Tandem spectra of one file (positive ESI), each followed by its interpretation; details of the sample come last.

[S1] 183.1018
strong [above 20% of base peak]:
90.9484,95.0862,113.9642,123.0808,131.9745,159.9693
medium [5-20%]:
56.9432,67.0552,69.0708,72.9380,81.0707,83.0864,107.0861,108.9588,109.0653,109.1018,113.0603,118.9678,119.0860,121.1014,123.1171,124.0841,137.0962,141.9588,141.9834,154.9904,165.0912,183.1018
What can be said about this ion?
Ion C10H15O3+, likely [M+H]+ of C10H14O3; structure open. Some main peaks are unassigned, so the spectrum may be mixed. tR 570 s.

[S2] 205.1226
strong [above 20% of base peak]:
113.9641,131.9745,145.1013 [C11H13+],149.0235,159.1171 [C12H15+],163.1119 [C11H15O+],205.1226 [C13H17O2+ precursor]
medium [5-20%]:
57.0709 [C4H9+],83.0500 [C5H7O+],105.0705 [C8H9+],107.0860 [C8H11+],117.0703 [C9H9+],119.0860 [C9H11+],121.0652 [C8H9O+],121.1016,131.0860 [C10H11+],135.0808 [C9H11O+],135.1171 [C10H15+],147.0806 [C10H11O+],147.1170 [C11H15+],149.0961 [C10H13O+],149.1326 [C11H17+],154.9904,163.0755 [C10H11O2+],177.0913 [C11H13O2+],177.1275 [C12H17O+],187.1123 [C13H15O+],187.1479
What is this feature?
Composition C13H17O2+; not identified further. tR 572 s.

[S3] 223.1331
strong [above 20% of base peak]:
69.0708 [C5H9+],81.0707 [C6H9+],93.0705 [C7H9+],95.0862 [C7H11+],107.0861 [C8H11+],109.1017 [C8H13+],113.9641,121.0650 [C8H9O+],121.1015,123.0808,131.9745,135.0806 [C9H11O+],135.1169 [C10H15+],141.9587,145.1013 [C11H13+],149.0963 [C10H13O+],155.9748,159.9693,163.0755 [C10H11O2+],163.1120 [C11H15O+],163.1484,165.0550 [C9H9O3+],165.1275 [C11H17O+],177.1276 [C12H17O+],177.9566,200.9724,205.1223 [C13H17O2+],223.1312 [C13H19O3+ precursor]
Best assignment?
Ion C13H19O3+, likely [M+H]+ of C13H18O3; structure open. tR 572 s.

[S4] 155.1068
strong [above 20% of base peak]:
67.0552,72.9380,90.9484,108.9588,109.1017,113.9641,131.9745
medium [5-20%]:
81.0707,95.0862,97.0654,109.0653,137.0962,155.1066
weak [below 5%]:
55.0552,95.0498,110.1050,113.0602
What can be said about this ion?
Ion C9H15O2+, likely [M+H]+ of C9H14O2; structure open. Some main peaks are unassigned, so the spectrum may be mixed. tR 574 s.

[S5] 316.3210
strong [above 20% of base peak]:
106.0866 [C4H12NO2+],316.3205 [C19H42NO2+ precursor]
medium [5-20%]:
57.0708 [C4H9+],70.0658 [C4H8N+],71.0864 [C5H11+],88.0763 [C4H10NO+],249.1481,267.1586
weak [below 5%]:
81.0705 [C6H9+],85.1019 [C6H13+],95.0495,95.0859 [C7H11+],97.0653 [C6H9O+],107.0857 [C8H11+],109.0651,109.1014 [C8H13+],111.0442,119.0856,121.1013,123.0808,133.1009,145.1008,149.0963,159.1161,205.1220,231.1372,257.1546,299.1618
Best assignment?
Tentative composition C19H42NO2+. This scan alone may not settle the call. tR 578 s.
Ranked candidates: 2-[2-hydroxyethyl(pentadecyl)amino]ethanol, CCCCCCCCCCCCCCCN(CCO)CCO as [M+H]+, p=16% | Methyl stearate, CCCCCCCCCCCCCCCCCC(=O)OC as [M+NH4]+, p=12% | FA 19:0, CCCCCCCCCCCCCCCCCCC(=O)O as [M+NH4]+, p=8% | not listed, p=64%

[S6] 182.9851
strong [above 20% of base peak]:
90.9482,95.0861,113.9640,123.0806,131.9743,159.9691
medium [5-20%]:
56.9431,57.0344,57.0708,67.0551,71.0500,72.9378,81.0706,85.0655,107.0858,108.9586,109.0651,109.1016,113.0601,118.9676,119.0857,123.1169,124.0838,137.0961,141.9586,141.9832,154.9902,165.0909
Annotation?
Reads as inorganic or metal-containing ion. tR 579 s.

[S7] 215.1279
strong [above 20% of base peak]:
95.0860 [C7H11+],109.1014 [C8H13+],121.0286,123.0808,133.1012,149.9405,151.1117 [C10H15O+],151.9377,215.1273 [C11H19O4+ precursor]
medium [5-20%]:
57.0708 [C4H9+],67.0552 [C5H7+],81.0705 [C6H9+],91.0549 [C7H7+],97.0654 [C6H9O+],105.0703 [C8H9+],107.0859 [C8H11+],109.0651 [C7H9O+],119.0860 [C9H11+],133.9267,137.0962,145.1010,150.9416,159.1171,161.0960 [C11H13O+],169.9488,173.0969,174.9540,187.1124
What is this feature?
Ion C11H19O4+, likely [M+H]+ of C11H18O4; structure open. This scan alone may not settle the call. tR 579 s.

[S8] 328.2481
strong [above 20% of base peak]:
140.1071 [C8H14NO+],158.1176 [C8H16NO2+],176.1281 [C8H18NO3+],328.2482 [C18H34NO4+ precursor]
medium [5-20%]:
55.0552 [C4H7+],67.0550 [C5H7+],69.0707 [C5H9+],79.0549 [C6H7+],81.0707 [C6H9+],83.0863 [C6H11+],93.0705 [C7H9+],95.0861 [C7H11+],97.0654 [C6H9O+],98.0606 [C5H8NO+],99.0445 [C5H7O2+],99.0811 [C6H11O+],107.0858 [C8H11+],109.1015 [C8H13+],113.0600 [C6H9O2+],121.1014,123.0807,123.1172 [C9H15+],135.1168 [C10H15+],141.0912 [C8H13O2+],159.1200,219.2105 [C16H27+],269.1532,310.2374 [C18H32NO3+]
Identity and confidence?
Tentatively CC(C)CC1NC(=O)CCCCCCCC(C)OC(=O)CC1O or a related isomer (C18H33NO4, [M+H]+). tR 580 s.

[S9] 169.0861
strong [above 20% of base peak]:
81.0706 [C6H9+],109.0652 [C7H9O+],123.0807,128.9509,146.9614,169.0862 [C9H13O3+ precursor]
medium [5-20%]:
55.0552 [C4H7+],67.0551 [C5H7+],69.0708 [C5H9+],79.0550 [C6H7+],83.0863 [C6H11+],93.0704 [C7H9+],95.0497 [C6H7O+],95.0861 [C7H11+],97.1017 [C7H13+],99.0810 [C6H11O+],107.0860 [C8H11+],109.1016,110.0684,111.0445 [C6H7O2+],111.0808 [C7H11O+],113.0600 [C6H9O2+],123.1170,125.0963 [C8H13O+],127.0755 [C7H11O2+],135.0804,151.0755 [C9H11O2+],151.1119
What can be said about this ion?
Ion C9H13O3+, likely [M+H]+ of C9H12O3; structure open. tR 581 s.
Ranked candidates for C9H12O3 [M+H]+: 3-methyl-2-(3-oxobutyl)-2H-furan-5-one, CC(=O)CCC1OC(=O)C=C1C, p=24% | 3,5-dimethyl-5-(2-oxopropyl)furan-2-one, CC(=O)CC1(C)C=C(C)C(=O)O1, p=14% | CC(=O)CCC1=C(C)COC1=O (in silico), p=5% | not listed, p=57%

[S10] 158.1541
strong [above 20% of base peak]:
102.0919 [C5H12NO+],158.1541 [C9H20NO+ precursor]
medium [5-20%]:
57.0708 [C4H9+]
weak [below 5%]:
69.0707,91.0550,94.9441,95.0861 [C7H11+],97.0654,99.0446,103.0951,116.1075,117.0702,117.9599,131.0857,135.9701,144.0934
Annotation?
Ion C9H20NO+, likely [M+H]+ of C9H19NO; structure open. This scan alone may not settle the call. tR 581 s.

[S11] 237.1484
strong [above 20% of base peak]:
67.0551 [C5H7+],69.0708 [C5H9+],81.0707 [C6H9+],83.0863 [C6H11+],93.0706 [C7H9+],95.0862 [C7H11+],107.0861 [C8H11+],109.0651 [C7H9O+],109.1017 [C8H13+],111.0445 [C6H7O2+],119.0859 [C9H11+],121.1015,123.0808,133.1013,135.0805 [C9H11O+],135.1170 [C10H15+],137.0962,149.0963 [C10H13O+],159.1170 [C12H15+],163.1116 [C11H15O+],172.9897,177.0911 [C11H13O2+],177.1274 [C12H17O+],179.1068 [C11H15O2+],191.0005,196.0057,205.1219 [C13H17O2+],237.1476 [C14H21O3+ precursor]
Annotation?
Ion C14H21O3+, likely [M+H]+ of C14H20O3; structure open. tR 585 s.

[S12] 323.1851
strong [above 20% of base peak]:
57.0709 [C4H9+],69.0708 [C5H9+],81.0708 [C6H9+],83.0862 [C6H11+],93.0707 [C7H9+],95.0861 [C7H11+],97.0654 [C6H9O+],107.0861 [C8H11+],109.0653 [C7H9O+],109.1016 [C8H13+],111.0811 [C7H11O+],113.0603 [C6H9O2+],119.0858 [C9H11+],121.1015,123.0808,123.1171 [C9H15+],133.1013,135.0807 [C9H11O+],137.0962,149.0961 [C10H13O+],161.0960 [C11H13O+],175.1121 [C12H15O+],179.1068 [C11H15O2+],203.1065 [C13H15O2+],263.1647 [C16H23O3+],305.1750 [C18H25O4+],305.2112,323.1842 [C18H27O5+ precursor]
Which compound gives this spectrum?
Ion C18H27O5+, likely [M+H]+ of C18H26O5; structure open. This scan alone may not settle the call. tR 586 s.

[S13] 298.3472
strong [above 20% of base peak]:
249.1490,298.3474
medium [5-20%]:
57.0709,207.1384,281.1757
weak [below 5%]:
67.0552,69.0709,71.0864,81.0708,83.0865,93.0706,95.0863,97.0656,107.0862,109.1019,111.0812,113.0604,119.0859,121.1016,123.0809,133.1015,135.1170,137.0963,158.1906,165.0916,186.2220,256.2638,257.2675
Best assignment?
Tentative composition C20H44N+. tR 588 s.

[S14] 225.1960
strong [above 20% of base peak]:
95.0497 [C6H7O+],100.1125 [C6H14N+],147.1167 [C11H15+],151.1116 [C10H15O+],165.1273 [C11H17O+],175.1117,193.1223,225.1959 [C13H25N2O+ precursor]
medium [5-20%]:
57.0344 [C3H5O+],81.0705 [C6H9+],83.0861 [C6H11+],93.0704 [C7H9+],95.0861 [C7H11+],97.0653 [C6H9O+],105.0703 [C8H9+],107.0859 [C8H11+],109.0651 [C7H9O+],109.1016 [C8H13+],119.0857 [C9H11+],121.1013,123.0806,125.0961 [C8H13O+],133.1011,137.0961,161.1323 [C12H17+],165.0909,197.1535,207.1378
Which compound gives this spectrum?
Tentatively Dicyclohexylurea, O=C(NC1CCCCC1)NC1CCCCC1 (C13H24N2O, [M+H]+). tR 590 s.
Ranked candidates for C13H24N2O [M+H]+: Dicyclohexylurea, O=C(NC1CCCCC1)NC1CCCCC1, p=65% | not listed, p=35%

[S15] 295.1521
strong [above 20% of base peak]:
57.0708 [C4H9+],69.0707 [C5H9+],83.0862 [C6H11+],95.0861 [C7H11+],109.1015 [C8H13+],121.1014,123.0806,137.0961,221.1168 [C13H17O3+],295.1519 [C16H23O5+ precursor]
medium [5-20%]:
81.0706 [C6H9+],85.0291 [C4H5O2+],93.0703 [C7H9+],95.0498 [C6H7O+],97.0653 [C6H9O+],107.0859 [C8H11+],109.0652 [C7H9O+],111.0808 [C7H11O+],119.0858 [C9H11+],123.1170 [C9H15+],125.0962 [C8H13O+],133.1013,135.1168 [C10H15+],139.1118 [C9H15O+],149.1325 [C11H17+],175.1119 [C12H15O+],193.1221 [C12H17O2+],277.2134
Which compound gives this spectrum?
Tentative composition C16H23O5+. This ion alone may not settle the call. tR 590 s.

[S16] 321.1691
strong [above 20% of base peak]:
95.0861 [C7H11+],107.0860 [C8H11+],109.1016 [C8H13+],121.1013,123.0807,321.1677 [C18H25O5+ precursor]
medium [5-20%]:
69.0706 [C5H9+],81.0706 [C6H9+],83.0861 [C6H11+],93.0706 [C7H9+],97.0654 [C6H9O+],109.0650 [C7H9O+],111.0443 [C6H7O2+],113.0600 [C6H9O2+],119.0859 [C9H11+],123.1171 [C9H15+],133.1011,135.0805 [C9H11O+],137.0959,139.0753 [C8H11O2+],145.1013 [C11H13+],147.1171 [C11H15+],149.0961 [C10H13O+],159.1165 [C12H15+],173.0963 [C12H13O+],187.1111 [C13H15O+],243.1390 [C16H19O2+],261.1492 [C16H21O3+]
Identity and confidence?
Composition C18H25O5+; not identified further. This scan alone may not settle the call. tR 591 s.

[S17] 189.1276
strong [above 20% of base peak]:
149.0235,189.1275 [C13H17O+ precursor]
medium [5-20%]:
83.0864 [C6H11+],105.0704 [C8H9+],119.0859 [C9H11+],133.1013,147.0807 [C10H11O+],147.1169 [C11H15+],161.0961 [C11H13O+],171.1168 [C13H15+],174.1043
weak [below 5%]:
55.0552 [C4H7+],81.0709 [C6H9+],91.0549 [C7H7+],93.0706 [C7H9+],95.0863 [C7H11+],97.1017 [C7H13+],106.9050,107.0861 [C8H11+],121.1016,125.0962 [C8H13O+],129.0701 [C10H9+],131.0855 [C10H11+],143.0859 [C11H11+],145.1011 [C11H13+],161.1324 [C12H17+],166.9433,171.0808
Best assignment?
Composition C13H17O+; not identified further. tR 593 s.

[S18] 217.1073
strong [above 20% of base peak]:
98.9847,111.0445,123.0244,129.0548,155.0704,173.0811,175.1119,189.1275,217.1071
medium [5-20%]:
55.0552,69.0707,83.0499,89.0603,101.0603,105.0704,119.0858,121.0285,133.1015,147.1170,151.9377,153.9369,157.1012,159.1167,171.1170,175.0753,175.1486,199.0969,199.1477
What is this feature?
Tentative composition C9H14N4NaO+. tR 595 s.

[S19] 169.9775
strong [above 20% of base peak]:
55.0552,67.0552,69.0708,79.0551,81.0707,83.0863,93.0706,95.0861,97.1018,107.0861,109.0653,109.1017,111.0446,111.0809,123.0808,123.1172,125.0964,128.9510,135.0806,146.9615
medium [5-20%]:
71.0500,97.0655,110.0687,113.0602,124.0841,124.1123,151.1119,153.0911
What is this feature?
Not annotated. tR 599 s.

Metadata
Listed for the study as a whole: Synechococcus, environmental samples
Mass spectrometer: Q Exactive
Method: Pos mode, MS2
Dataset: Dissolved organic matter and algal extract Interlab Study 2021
